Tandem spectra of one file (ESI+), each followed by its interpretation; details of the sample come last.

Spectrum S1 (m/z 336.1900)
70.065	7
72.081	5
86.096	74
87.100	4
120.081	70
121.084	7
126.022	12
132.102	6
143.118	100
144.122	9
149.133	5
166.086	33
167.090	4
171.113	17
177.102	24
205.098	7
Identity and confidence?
Tentatively Gly-Leu-Phe, CC(C)CC(NC(=O)CN)C(=O)NC(Cc1ccccc1)C(=O)O or a related isomer (C17H25N3O4, [M+H]+). RT = 2.6 min.
Possible structures for C17H25N3O4 [M+H]+ (probability): Gly-Leu-Phe, CC(C)CC(NC(=O)CN)C(=O)NC(Cc1ccccc1)C(=O)O (29%); Gly-Phe-Leu, CC(C)CC(NC(=O)C(Cc1ccccc1)NC(=O)CN)C(=O)O (5%); Gly-Phe-Ile, CCC(C)C(NC(=O)C(Cc1ccccc1)NC(=O)CN)C(=O)O (5%); Gly-Ile-Phe, CCC(C)C(NC(=O)CN)C(=O)NC(Cc1ccccc1)C(=O)O (5%); other (56%)
Assigned peaks: 205.098 C11H13N2O2+; 177.102 C10H13N2O+; 171.113 C8H15N2O2+; 166.086 C9H12NO2+; 149.133 C11H17+; 143.118 C7H15N2O+; 132.102 C6H14NO2+; 120.081 C8H10N+; 86.096 C5H12N+; 72.081 C4H10N+; 70.065 C4H8N+

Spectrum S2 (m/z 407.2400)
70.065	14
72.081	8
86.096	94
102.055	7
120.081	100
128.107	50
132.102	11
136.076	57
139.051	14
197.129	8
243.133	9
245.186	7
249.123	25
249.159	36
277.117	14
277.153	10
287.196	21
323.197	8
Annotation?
Small ions: 120.081 C8H10N+, 102.055 C4H8NO2+, 86.096 C5H12N+, 72.081 C4H10N+, 70.065 C4H8N+. RT = 2.7 min

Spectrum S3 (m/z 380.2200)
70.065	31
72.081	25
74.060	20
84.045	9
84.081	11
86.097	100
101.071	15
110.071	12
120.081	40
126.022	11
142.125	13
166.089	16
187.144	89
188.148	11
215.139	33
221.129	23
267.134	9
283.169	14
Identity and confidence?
Tentatively Thr-Ile-Phe, CCC(C)C(NC(=O)C(N)C(C)O)C(=O)NC(Cc1ccccc1)C(=O)O or a related isomer (C19H29N3O5, [M+H]+). Likely class: Polypeptides. RT = 2.6 min.
Possible structures for C19H29N3O5 [M+H]+ (probability): Thr-Ile-Phe, CCC(C)C(NC(=O)C(N)C(C)O)C(=O)NC(Cc1ccccc1)C(=O)O (44%); Thr-Leu-Phe, CC(C)CC(NC(=O)C(N)C(C)O)C(=O)NC(Cc1ccccc1)C(=O)O (7%); other (49%)
Assigned peaks: 283.169 C17H21N3O+•; 267.134 C13H19N2O4+; 221.129 C12H17N2O2+; 215.139 C10H19N2O3+; 187.144 C9H19N2O2+; 120.081 C8H10N+; 110.071 C5H8N3+; 101.071 C4H9N2O+; 86.097 C5H12N+; 84.081 C5H10N+; 84.045 C4H6NO+; 74.060 C3H8NO+; 72.081 C4H10N+; 70.065 C4H8N+

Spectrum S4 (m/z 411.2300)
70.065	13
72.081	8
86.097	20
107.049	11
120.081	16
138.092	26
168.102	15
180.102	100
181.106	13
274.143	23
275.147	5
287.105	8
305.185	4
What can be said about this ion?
Ion C24H31N2O4+, likely [M+H]+ of C24H30N2O4; structure open. A better scan would help confirm this. RT = 2.7 min.
Assigned peaks: 305.185 C17H25N2O3+; 274.143 C16H20NO3+; 180.102 C10H14NO2+; 168.102 C9H14NO2+; 138.092 C8H12NO+; 120.081 C8H10N+; 107.049 C7H7O+; 86.097 C5H12N+; 72.081 C4H10N+; 70.065 C4H8N+

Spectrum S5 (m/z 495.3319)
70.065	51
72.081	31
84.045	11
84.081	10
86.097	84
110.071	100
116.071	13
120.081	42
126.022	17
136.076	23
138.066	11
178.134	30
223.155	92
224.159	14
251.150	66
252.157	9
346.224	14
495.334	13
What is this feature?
Ion C24H43N6O5+, likely [M+H]+ of C24H42N6O5; structure open. RT = 2.6 min.
Assigned peaks: 495.334 C24H43N6O5+ (precursor); 346.224 C18H28N5O2+; 252.157 C9H22N3O5+; 251.150 C12H19N4O2+; 178.134 C10H16N3+; 138.066 C6H8N3O+; 136.076 C8H10NO+; 120.081 C8H10N+; 116.071 C5H10NO2+; 110.071 C5H8N3+; 86.097 C5H12N+; 84.081 C5H10N+; 84.045 C4H6NO+; 72.081 C4H10N+; 70.065 C4H8N+

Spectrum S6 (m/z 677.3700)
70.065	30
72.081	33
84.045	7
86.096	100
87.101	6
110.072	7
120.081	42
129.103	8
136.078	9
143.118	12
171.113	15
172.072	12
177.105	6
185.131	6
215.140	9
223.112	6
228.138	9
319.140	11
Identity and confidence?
Best ion formula, uncertain: C36H49N6O7+. This spectrum alone may not be enough to confirm it. RT = 2.5 min.
Assigned peaks: 319.140 C15H19N4O4+; 228.138 C15H18NO+; 223.112 C16H15O+; 215.140 C10H19N2O3+; 172.072 C6H10N3O3+; 171.113 C8H15N2O2+; 143.118 C7H15N2O+; 129.103 C6H13N2O+; 120.081 C8H10N+; 86.096 C5H12N+; 84.045 C4H6NO+; 72.081 C4H10N+; 70.065 C4H8N+

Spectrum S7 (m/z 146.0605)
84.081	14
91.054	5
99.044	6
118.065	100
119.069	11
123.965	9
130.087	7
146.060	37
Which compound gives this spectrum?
The ion is C9H8NO+. Likely class: Indoles and derivatives. A better scan would help confirm this. RT = 2.7 min.
Assigned peaks: 146.060 C9H8NO+ (precursor); 118.065 C8H8N+; 91.054 C7H7+

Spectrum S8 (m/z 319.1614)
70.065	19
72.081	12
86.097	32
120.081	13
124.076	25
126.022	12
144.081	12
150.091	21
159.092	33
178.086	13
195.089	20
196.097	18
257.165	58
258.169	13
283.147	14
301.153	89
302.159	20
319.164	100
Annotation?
Small ions: 120.081 C8H10N+, 86.097 C5H12N+, 72.081 C4H10N+, 70.065 C4H8N+. RT = 2.6 min

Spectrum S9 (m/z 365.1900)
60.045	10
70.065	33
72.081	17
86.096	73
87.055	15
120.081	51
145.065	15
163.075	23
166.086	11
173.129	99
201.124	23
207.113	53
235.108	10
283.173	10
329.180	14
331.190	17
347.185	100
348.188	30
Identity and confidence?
Small ions: 120.081 C8H10N+, 87.055 C3H7N2O+, 86.096 C5H12N+, 72.081 C4H10N+, 70.065 C4H8N+, 60.045 C2H6NO+. RT = 2.6 min

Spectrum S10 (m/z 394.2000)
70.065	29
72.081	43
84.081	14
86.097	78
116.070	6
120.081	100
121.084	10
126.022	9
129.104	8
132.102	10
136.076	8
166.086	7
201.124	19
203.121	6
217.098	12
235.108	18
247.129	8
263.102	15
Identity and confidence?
Tentatively Leu-Asp-Phe, CC(C)CC(N)C(=O)NC(CC(=O)O)C(=O)NC(Cc1ccccc1)C(=O)O or a related isomer (C19H27N3O6, [M+H]+). RT = 2.7 min.
Assigned peaks: 263.102 C13H15N2O4+; 247.129 C10H19N2O5+; 235.108 C12H15N2O3+; 217.098 C12H13N2O2+; 201.124 C9H17N2O3+; 166.086 C9H12NO2+; 136.076 C8H10NO+; 132.102 C6H14NO2+; 120.081 C8H10N+; 116.070 C5H10NO2+; 86.097 C5H12N+; 84.081 C5H10N+; 72.081 C4H10N+; 70.065 C4H8N+

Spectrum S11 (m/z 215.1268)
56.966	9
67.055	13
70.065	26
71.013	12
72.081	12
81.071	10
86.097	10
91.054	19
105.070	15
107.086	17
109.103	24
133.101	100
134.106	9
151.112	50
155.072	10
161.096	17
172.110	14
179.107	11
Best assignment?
Losses from the precursor: 2 H2O to 179.107, 3 H2O to 161.096, CH2O2 + H2O to 151.112. Small ions: 107.086 C8H11+, 86.097 C5H12N+, 81.071 C6H9+, 72.081 C4H10N+, 71.013 C3H3O2+, 70.065 C4H8N+, 67.055 C5H7+. RT = 2.5 min

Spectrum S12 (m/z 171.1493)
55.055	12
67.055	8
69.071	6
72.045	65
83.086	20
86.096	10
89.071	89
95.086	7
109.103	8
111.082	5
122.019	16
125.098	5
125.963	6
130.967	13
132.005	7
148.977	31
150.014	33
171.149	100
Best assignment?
[M+H]+ of C9H18N2O; best candidate, uncertain: 3-Cyclohexyl-1,1-dimethylurea, CN(C)C(=O)NC1CCCCC1. RT = 2.6 min.
Possible structures for C9H18N2O [M+H]+ (probability): 3-Cyclohexyl-1,1-dimethylurea, CN(C)C(=O)NC1CCCCC1 (61%); other (39%)
Assigned peaks: 171.149 C9H19N2O+ (precursor); 95.086 C7H11+; 89.071 C3H9N2O+; 86.096 C5H12N+; 83.086 C6H11+; 72.045 C3H6NO+; 69.071 C5H9+; 67.055 C5H7+; 55.055 C4H7+

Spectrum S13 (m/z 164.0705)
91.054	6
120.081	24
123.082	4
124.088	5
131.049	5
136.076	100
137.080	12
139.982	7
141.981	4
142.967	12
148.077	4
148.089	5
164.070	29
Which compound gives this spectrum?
Tentatively Tyrosine, NC(Cc1ccc(O)cc1)C(=O)O or a related isomer (C9H11NO3, [M+H-H2O]+). RT = 2.7 min.
Possible structures for C9H11NO3 [M+H-H2O]+ (probability): Tyrosine, NC(Cc1ccc(O)cc1)C(=O)O (7%); 3-Hydroxyphenylalanine, NC(Cc1cccc(O)c1)C(=O)O (3%); other (90%)
Assigned peaks: 164.070 C9H10NO2+ (precursor); 136.076 C8H10NO+; 120.081 C8H10N+; 91.054 C7H7+

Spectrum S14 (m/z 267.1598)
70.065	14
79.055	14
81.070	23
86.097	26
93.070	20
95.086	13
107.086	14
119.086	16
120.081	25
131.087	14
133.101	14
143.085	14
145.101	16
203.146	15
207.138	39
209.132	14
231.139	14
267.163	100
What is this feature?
Losses from the precursor: 2 H2O to 231.139, C2H4O2 to 207.138. Small ions: 145.101 C11H13+, 133.101 C10H13+, 120.081 C8H10N+, 119.086 C9H11+, 107.086 C8H11+, 95.086 C7H11+, 93.070 C7H9+, 86.097 C5H12N+, 81.070 C6H9+, 79.055 C6H7+, 70.065 C4H8N+. RT = 2.6 min

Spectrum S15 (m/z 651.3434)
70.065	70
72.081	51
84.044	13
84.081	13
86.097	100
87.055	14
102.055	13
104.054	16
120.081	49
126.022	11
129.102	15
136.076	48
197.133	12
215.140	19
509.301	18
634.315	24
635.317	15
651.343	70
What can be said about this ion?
Losses from the precursor: NH3 to 634.315. Small ions: 120.081 C8H10N+, 102.055 C4H8NO2+, 87.055 C3H7N2O+, 86.097 C5H12N+, 84.081 C5H10N+, 84.044 C4H6NO+, 72.081 C4H10N+, 70.065 C4H8N+. Formula candidates: C28H51N4O13+ 0.40; C40H47N2O6+ 0.23. RT = 2.7 min

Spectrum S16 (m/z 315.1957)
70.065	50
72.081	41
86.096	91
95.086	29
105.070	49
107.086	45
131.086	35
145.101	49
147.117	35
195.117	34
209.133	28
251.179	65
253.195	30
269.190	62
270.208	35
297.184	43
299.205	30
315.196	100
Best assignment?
Losses from the precursor: H2O to 297.184, CH2O2 to 269.190, CH2O2 + H2O to 251.179. Small ions: 147.117 C11H15+, 145.101 C11H13+, 131.086 C10H11+, 107.086 C8H11+, 105.070 C8H9+, 95.086 C7H11+, 86.096 C5H12N+, 72.081 C4H10N+, 70.065 C4H8N+. RT = 2.6 min

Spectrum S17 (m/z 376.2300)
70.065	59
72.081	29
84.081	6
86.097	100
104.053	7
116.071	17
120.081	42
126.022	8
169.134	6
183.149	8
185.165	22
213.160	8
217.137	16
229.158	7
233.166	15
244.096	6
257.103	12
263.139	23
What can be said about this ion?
Small ions: 120.081 C8H10N+, 116.071 C5H10NO2+, 86.097 C5H12N+, 84.081 C5H10N+, 72.081 C4H10N+, 70.065 C4H8N+. RT = 2.6 min

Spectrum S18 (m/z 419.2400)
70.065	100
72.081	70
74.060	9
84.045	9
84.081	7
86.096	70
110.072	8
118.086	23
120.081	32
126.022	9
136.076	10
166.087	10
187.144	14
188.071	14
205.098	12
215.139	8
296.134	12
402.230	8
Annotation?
Small ions: 120.081 C8H10N+, 118.086 C5H12NO2+, 86.096 C5H12N+, 84.081 C5H10N+, 84.045 C4H6NO+, 74.060 C3H8NO+, 72.081 C4H10N+, 70.065 C4H8N+. Formula candidates: C19H35N2O8+ 0.08. RT = 2.7 min

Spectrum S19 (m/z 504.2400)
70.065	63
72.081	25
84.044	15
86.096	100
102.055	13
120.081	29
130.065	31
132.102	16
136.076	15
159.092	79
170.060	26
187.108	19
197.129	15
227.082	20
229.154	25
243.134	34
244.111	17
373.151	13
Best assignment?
Small ions: 159.092 C10H11N2+, 130.065 C9H8N+, 120.081 C8H10N+, 102.055 C4H8NO2+, 86.096 C5H12N+, 84.044 C4H6NO+, 72.081 C4H10N+, 70.065 C4H8N+. Formula candidates: C18H38N3O13+ 0.14. RT = 2.7 min

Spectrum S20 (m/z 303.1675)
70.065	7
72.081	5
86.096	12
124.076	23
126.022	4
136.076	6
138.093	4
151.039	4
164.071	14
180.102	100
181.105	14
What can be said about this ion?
Best ion formula, uncertain: C17H23N2O3+. RT = 2.6 min.
Assigned peaks: 180.102 C10H14NO2+; 164.071 C9H10NO2+; 151.039 C8H7O3+; 136.076 C8H10NO+; 124.076 C7H10NO+; 86.096 C5H12N+; 72.081 C4H10N+; 70.065 C4H8N+

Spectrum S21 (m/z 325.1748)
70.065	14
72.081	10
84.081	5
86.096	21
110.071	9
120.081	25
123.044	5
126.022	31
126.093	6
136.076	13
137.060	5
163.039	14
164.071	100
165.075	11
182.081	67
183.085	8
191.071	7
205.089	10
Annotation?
Best ion formula, uncertain: C16H25N2O5+. This spectrum alone may not be enough to confirm it. RT = 2.7 min.
Assigned peaks: 205.089 C15H11N+•; 191.071 C11H11O3+; 182.081 C9H12NO3+; 164.071 C9H10NO2+; 163.039 C9H7O3+; 137.060 C8H9O2+; 136.076 C8H10NO+; 123.044 C7H7O2+; 120.081 C8H10N+; 86.096 C5H12N+; 84.081 C5H10N+; 72.081 C4H10N+; 70.065 C4H8N+

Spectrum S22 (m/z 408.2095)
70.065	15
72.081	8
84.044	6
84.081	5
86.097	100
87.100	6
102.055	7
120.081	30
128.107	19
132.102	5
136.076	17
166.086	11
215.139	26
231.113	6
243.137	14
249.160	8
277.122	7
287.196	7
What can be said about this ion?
Tentatively Ile-Glu-Phe, CCC(C)C(N)C(=O)NC(CCC(=O)O)C(=O)NC(Cc1ccccc1)C(=O)O or a related isomer (C20H29N3O6, [M+H]+). RT = 2.6 min.
Possible structures for C20H29N3O6 [M+H]+ (probability): Ile-Glu-Phe, CCC(C)C(N)C(=O)NC(CCC(=O)O)C(=O)NC(Cc1ccccc1)C(=O)O (34%); Leu-Glu-Phe, CC(C)CC(N)C(=O)NC(CCC(=O)O)C(=O)NC(Cc1ccccc1)C(=O)O (9%); Glu-Ile-Phe, CCC(C)C(NC(=O)C(N)CCC(=O)O)C(=O)NC(Cc1ccccc1)C(=O)O (4%); other (53%)
Assigned peaks: 287.196 C14H27N2O4+; 277.122 C19H17O2+; 249.160 C14H21N2O2+; 243.137 C16H19O2+; 231.113 C13H15N2O2+; 215.139 C10H19N2O3+; 166.086 C9H12NO2+; 136.076 C8H10NO+; 132.102 C6H14NO2+; 128.107 C7H14NO+; 120.081 C8H10N+; 102.055 C4H8NO2+; 86.097 C5H12N+; 84.081 C5H10N+; 84.044 C4H6NO+; 72.081 C4H10N+; 70.065 C4H8N+

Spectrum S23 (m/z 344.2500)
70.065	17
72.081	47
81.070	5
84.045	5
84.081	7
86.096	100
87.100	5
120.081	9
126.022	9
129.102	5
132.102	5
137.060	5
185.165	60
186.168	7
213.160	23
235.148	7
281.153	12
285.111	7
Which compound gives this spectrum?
Small ions: 120.081 C8H10N+, 86.096 C5H12N+, 84.081 C5H10N+, 84.045 C4H6NO+, 81.070 C6H9+, 72.081 C4H10N+, 70.065 C4H8N+. RT = 2.6 min

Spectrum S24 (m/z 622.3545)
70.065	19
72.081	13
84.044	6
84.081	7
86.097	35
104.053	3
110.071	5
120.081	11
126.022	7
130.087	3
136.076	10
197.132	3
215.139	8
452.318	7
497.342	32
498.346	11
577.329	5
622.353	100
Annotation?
Small ions: 130.087 C6H12NO2+, 120.081 C8H10N+, 86.097 C5H12N+, 84.081 C5H10N+, 84.044 C4H6NO+, 72.081 C4H10N+, 70.065 C4H8N+. RT = 2.7 min

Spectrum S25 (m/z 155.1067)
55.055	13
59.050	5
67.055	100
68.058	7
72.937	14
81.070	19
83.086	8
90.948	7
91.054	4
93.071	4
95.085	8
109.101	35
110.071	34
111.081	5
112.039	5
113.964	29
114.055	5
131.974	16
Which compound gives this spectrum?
Ion C9H15O2+, likely [M+H]+ of C9H14O2; structure open. RT = 2.6 min.
Assigned peaks: 111.081 C7H11O+; 109.101 C8H13+; 95.085 C7H11+; 93.071 C7H9+; 91.054 C7H7+; 83.086 C6H11+; 81.070 C6H9+; 67.055 C5H7+; 59.050 C3H7O+; 55.055 C4H7+

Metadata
Sample origin: Mus musculus
Mass spectrometer: Q Exactive
Medium: high-fat diet
Treatment: intermittent hypoxia and hypercapnia
Method: RPLC positive mode Q Exactive
Genotype: Ldlr knockout
Material: feces
Time: age 14 weeks
Health: obstructive sleep apnea model
Title: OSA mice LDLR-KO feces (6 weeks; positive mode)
